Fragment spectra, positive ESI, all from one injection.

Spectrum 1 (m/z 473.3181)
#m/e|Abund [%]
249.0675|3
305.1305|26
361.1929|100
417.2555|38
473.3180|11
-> Ion C29H46O3P+, likely [M+H]+ of C29H45O3P; structure open. Likely class: Benzene and substituted derivatives. Confidence 0.70. RT 37.8 min.
Annotated peaks: m/z 305.1305 C17H22O3P+; m/z 361.1929 C21H30O3P+; m/z 417.2555 C25H38O3P+ (C4H8 lost); m/z 473.3180 C29H46O3P+ precursor
Candidates for C29H45O3P [M+H]+, with the chance of each: CC(C)(C)c1ccc(OP(C)(=O)Oc2ccc(C(C)(C)C)cc2C(C)(C)C)c(C(C)(C)C)c1, p=30%; bis(2,4-ditert-butylphenyl) methyl phosphite, COP(Oc1ccc(C(C)(C)C)cc1C(C)(C)C)Oc1ccc(C(C)(C)C)cc1C(C)(C)C, p=11%; Cc1cc(C(C)(C)C)c(OP(O)Oc2ccc(C(C)(C)C)cc2C(C)(C)C)c(C(C)(C)C)c1, p=4%; Cc1cc(C(C)(C)C)cc(C(C)(C)C)c1OP(O)Oc1ccc(C(C)(C)C)cc1C(C)(C)C, p=3%; none of these, p=52%

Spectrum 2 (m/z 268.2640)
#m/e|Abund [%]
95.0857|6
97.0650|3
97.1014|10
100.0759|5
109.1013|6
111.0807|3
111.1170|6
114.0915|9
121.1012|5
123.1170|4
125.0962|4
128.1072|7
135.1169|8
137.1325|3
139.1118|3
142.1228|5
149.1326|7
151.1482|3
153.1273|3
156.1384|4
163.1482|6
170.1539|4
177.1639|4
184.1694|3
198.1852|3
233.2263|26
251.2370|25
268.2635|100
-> Likely the lipid FA 17:1 amide (C17H33NO, [M+H]+). Confidence 0.81. RT 37.9 min.
Annotated peaks: m/z 95.0857 C7H11+; m/z 97.0650 C6H9O+; m/z 97.1014 C7H13+; m/z 100.0759 C5H10NO+; m/z 109.1013 C8H13+; m/z 111.0807 C7H11O+; m/z 111.1170 C8H15+; m/z 114.0915 C6H12NO+; m/z 121.1012 C9H13+; m/z 123.1170 C9H15+; m/z 125.0962 C8H13O+; m/z 128.1072 C7H14NO+; m/z 135.1169 C10H15+; m/z 137.1325 C10H17+; m/z 139.1118 C9H15O+; m/z 142.1228 C8H16NO+; m/z 151.1482 C11H19+; m/z 153.1273 C10H17O+; m/z 156.1384 C9H18NO+; m/z 170.1539 C10H20NO+ (C7H14 lost); m/z 184.1694 C11H22NO+ (C6H12 lost); m/z 198.1852 C12H24NO+ (C5H10 lost); m/z 233.2263 C17H29+ (H2O + NH3 lost); m/z 251.2370 C17H31O+ (NH3 lost); m/z 268.2635 C17H34NO+ precursor

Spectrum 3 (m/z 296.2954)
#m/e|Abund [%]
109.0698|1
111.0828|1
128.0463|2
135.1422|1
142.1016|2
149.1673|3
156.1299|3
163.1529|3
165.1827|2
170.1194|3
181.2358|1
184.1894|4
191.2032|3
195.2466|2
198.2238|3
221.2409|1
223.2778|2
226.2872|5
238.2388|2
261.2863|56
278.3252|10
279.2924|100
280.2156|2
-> Ion C19H38NO+, likely [M+H]+ of C19H37NO; structure open. A better scan would help confirm this. Confidence 0.82. RT 37.9 min.

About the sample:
Organism or sample type: Homo sapiens
MS platform: LTQ Orbitrap Velos
Method: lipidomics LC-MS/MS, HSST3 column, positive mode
Treatment: icMERS-CoV infection
Time: 0 h
Material: primary lung fibroblasts
Project: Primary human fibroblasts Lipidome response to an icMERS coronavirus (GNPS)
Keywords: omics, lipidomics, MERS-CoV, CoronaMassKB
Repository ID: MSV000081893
